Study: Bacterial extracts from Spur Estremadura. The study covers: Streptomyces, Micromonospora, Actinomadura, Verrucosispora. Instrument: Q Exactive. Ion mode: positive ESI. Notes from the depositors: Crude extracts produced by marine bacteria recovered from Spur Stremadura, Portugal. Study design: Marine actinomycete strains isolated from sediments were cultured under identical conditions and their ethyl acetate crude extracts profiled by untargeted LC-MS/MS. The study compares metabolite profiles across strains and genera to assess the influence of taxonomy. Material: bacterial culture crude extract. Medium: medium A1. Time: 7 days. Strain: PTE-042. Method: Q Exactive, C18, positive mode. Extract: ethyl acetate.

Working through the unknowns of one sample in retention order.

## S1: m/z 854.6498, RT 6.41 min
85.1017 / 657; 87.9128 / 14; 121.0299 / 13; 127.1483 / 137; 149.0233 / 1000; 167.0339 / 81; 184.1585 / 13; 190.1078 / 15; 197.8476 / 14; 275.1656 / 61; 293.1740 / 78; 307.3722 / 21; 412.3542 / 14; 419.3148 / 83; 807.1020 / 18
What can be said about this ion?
[2M+NH4]+ of C26H42O4; a weak lead is Diisononyl phthalate, CC(C)CCCCCCOC(=O)c1ccccc1C(=O)OCCCCCCC(C)C or something close to it. Likely class: Benzene and substituted derivatives. This ion alone may not settle the call. (p = 0.57).
Fragment ions: 85.1017: C6H13+; 127.1483: C9H19+; 149.0233: C8H5O3+; 167.0339: C8H7O4+; 275.1656: C17H23O3+; 419.3148: C26H43O4+

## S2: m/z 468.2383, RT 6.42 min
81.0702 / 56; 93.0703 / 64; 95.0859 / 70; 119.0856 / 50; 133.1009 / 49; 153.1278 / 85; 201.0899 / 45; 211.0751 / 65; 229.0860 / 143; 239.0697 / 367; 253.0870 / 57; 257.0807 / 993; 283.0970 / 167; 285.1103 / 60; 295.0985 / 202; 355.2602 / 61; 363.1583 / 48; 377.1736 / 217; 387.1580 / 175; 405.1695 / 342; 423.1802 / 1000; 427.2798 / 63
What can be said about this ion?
Ion formula probably C27H34NO6+. (p = 0.76).
Fragment ions: 81.0702: C6H9+; 93.0703: C7H9+; 95.0859: C7H11+; 119.0856: C9H11+; 133.1009: C10H13+; 153.1278: C10H17O+; 211.0751: C14H11O2+; 229.0860: C14H13O3+; 239.0697: C15H11O3+; 253.0870: C16H13O3+; 257.0807: C15H13O4+; 283.0970: C17H15O4+; 295.0985: C18H15O4+; 363.1583: C23H23O4+; 405.1695: C25H25O5+ (loss of C2H9NO); 423.1802: C25H27O6+ (loss of C2H7N)

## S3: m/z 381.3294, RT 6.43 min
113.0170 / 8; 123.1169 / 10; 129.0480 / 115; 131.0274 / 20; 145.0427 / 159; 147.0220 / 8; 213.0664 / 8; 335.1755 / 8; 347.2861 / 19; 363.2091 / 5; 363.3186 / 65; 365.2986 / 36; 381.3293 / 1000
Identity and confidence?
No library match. No formula scored well. Precursor loses H2O to 363.3186. Low-mass fragments fit 123.1169 C9H15+.

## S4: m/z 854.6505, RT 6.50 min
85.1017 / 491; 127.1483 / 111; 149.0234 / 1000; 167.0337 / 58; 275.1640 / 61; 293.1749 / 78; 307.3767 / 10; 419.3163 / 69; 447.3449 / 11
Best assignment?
Ion C52H88NO8+, likely [2M+NH4]+ of C26H42O4; structure open. Likely class: Benzene and substituted derivatives. This ion alone may not settle the call. (p = 0.84).
Fragment ions: 85.1017: C6H13+; 127.1483: C9H19+; 149.0234: C8H5O3+; 167.0337: C8H7O4+; 275.1640: C17H23O3+; 293.1749: C17H25O4+; 419.3163: C26H43O4+

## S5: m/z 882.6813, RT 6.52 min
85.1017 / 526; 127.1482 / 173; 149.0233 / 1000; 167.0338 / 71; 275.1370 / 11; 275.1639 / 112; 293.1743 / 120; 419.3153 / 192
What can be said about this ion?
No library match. No formula scored well. Low-mass fragments fit 127.1482 C9H19+, 85.1017 C6H13+.

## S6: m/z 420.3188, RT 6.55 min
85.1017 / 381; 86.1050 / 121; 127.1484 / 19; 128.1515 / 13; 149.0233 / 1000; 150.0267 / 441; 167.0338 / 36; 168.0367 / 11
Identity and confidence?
Ion C26H43O4+, likely [M+H]+ of C26H42O4; structure open. Likely class: Benzene and substituted derivatives. What was isolated is the M+1 isotope of that ion. (p = 0.86)

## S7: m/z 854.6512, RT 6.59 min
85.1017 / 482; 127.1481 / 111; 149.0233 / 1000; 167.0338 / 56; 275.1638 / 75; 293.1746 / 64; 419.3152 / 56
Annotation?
Ion C52H88NO8+, likely [2M+NH4]+ of C26H42O4; structure open. Likely class: Benzene and substituted derivatives. This ion alone may not settle the call. (p = 0.79).
Fragment ions: 85.1017: C6H13+; 127.1481: C9H19+; 149.0233: C8H5O3+; 167.0338: C8H7O4+; 275.1638: C17H23O3+; 293.1746: C17H25O4+; 419.3152: C26H43O4+

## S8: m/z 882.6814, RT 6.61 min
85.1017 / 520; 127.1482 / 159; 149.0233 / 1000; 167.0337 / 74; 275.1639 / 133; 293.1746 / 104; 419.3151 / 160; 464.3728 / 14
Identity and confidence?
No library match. No formula scored well. Low-mass fragments fit 127.1482 C9H19+, 85.1017 C6H13+.

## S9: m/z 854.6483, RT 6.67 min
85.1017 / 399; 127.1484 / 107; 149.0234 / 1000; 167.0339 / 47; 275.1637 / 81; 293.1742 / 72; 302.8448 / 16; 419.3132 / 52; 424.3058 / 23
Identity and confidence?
Ion formula probably C52H88NO8+. This ion alone may not settle the call. (p = 0.67).
Fragment ions: 85.1017: C6H13+; 127.1484: C9H19+; 149.0234: C8H5O3+; 167.0339: C8H7O4+; 275.1637: C17H23O3+; 293.1742: C17H25O4+

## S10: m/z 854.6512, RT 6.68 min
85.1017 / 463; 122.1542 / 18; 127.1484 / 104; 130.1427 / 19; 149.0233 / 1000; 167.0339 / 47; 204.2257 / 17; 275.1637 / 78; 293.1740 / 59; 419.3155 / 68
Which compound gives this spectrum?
Ion C52H88NO8+, likely [2M+NH4]+ of C26H42O4; structure open. Likely class: Benzene and substituted derivatives. This ion alone may not settle the call. (p = 0.81).
Fragment ions: 85.1017: C6H13+; 127.1484: C9H19+; 149.0233: C8H5O3+; 167.0339: C8H7O4+; 275.1637: C17H23O3+; 293.1740: C17H25O4+; 419.3155: C26H43O4+

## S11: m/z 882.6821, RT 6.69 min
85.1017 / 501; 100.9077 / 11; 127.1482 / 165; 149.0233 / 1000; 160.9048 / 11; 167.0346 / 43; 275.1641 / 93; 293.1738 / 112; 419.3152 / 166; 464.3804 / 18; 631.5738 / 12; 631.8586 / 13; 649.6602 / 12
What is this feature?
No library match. No formula scored well. Low-mass fragments fit 127.1482 C9H19+, 85.1017 C6H13+.

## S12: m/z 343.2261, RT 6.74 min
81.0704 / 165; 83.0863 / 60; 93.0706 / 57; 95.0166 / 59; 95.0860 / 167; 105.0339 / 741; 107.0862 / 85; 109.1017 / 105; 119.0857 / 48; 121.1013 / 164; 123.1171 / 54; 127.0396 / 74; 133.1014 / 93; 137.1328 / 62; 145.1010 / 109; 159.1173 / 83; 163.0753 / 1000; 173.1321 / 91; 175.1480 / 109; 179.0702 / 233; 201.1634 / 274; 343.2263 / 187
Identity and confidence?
Ion formula probably C22H31O3+. (p = 0.84).
Structure candidates for C22H30O3 [M+H]+, most likely first: 34% siccanin, Cc1cc(O)c2c(c1)OC1(C)CCC3C(C)(C)CCCC34COC2C14; 12% teferidine, CC1=CCC2(C)CCC(O)(C(C)C)C2C(OC(=O)c2ccccc2)C1; 54% something else
Fragment ions: 81.0704: C6H9+; 83.0863: C6H11+; 93.0706: C7H9+; 95.0860: C7H11+; 105.0339: C7H5O+; 107.0862: C8H11+; 109.1017: C8H13+; 119.0857: C9H11+; 121.1013: C9H13+; 123.1171: C9H15+; 127.0396: C6H7O3+; 133.1014: C10H13+; 137.1328: C10H17+; 145.1010: C11H13+; 159.1173: C12H15+; 163.0753: C10H11O2+; 173.1321: C13H17+; 175.1480: C13H19+; 179.0702: C10H11O3+; 201.1634: C15H21+; 343.2263: C22H31O3+ precursor

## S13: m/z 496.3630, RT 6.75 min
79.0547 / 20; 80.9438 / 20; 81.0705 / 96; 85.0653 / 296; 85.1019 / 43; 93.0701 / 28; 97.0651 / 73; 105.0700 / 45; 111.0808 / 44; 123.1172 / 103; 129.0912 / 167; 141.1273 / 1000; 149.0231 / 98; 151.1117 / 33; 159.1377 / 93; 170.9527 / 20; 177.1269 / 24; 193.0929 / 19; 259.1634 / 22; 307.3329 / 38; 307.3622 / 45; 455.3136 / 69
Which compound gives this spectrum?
Ion formula probably C28H50NO6+. (p = 0.72).
Fragment ions: 81.0705: C6H9+; 85.0653: C5H9O+; 85.1019: C6H13+; 97.0651: C6H9O+; 105.0700: C8H9+; 111.0808: C7H11O+; 123.1172: C9H15+; 129.0912: C7H13O2+; 141.1273: C9H17O+; 149.0231: C8H5O3+; 159.1377: C9H19O2+

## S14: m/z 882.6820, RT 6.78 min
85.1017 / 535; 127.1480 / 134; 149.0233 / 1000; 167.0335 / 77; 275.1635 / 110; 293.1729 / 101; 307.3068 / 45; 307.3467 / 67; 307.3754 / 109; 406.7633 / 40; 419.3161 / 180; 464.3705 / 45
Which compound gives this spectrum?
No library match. No formula scored well. Low-mass fragments fit 127.1480 C9H19+, 85.1017 C6H13+.

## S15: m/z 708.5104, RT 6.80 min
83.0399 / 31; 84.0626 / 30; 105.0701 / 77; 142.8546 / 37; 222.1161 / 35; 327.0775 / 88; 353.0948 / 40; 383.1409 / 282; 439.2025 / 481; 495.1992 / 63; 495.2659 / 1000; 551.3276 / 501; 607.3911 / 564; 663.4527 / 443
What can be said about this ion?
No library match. Formula candidates: C46H66N3O3+ (score 0.16, explains 87%). Precursor loses C2H7N to 663.4527. Low-mass fragments fit 105.0701 C8H9+.
